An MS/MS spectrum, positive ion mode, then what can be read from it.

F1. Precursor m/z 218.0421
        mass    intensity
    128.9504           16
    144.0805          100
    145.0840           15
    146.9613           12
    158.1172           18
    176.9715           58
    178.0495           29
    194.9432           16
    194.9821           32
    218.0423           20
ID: Ion C9H9NNaO4+, likely [M+Na]+ of C9H9NO4; structure open. Much of the strong signal is not assigned to this ion. Retention 78 s.

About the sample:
Sample origin: Alternaria
Instrument: Q Exactive
Run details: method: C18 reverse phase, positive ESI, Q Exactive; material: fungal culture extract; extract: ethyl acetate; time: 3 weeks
Project: Chemical and Genetic Fungal Diversity
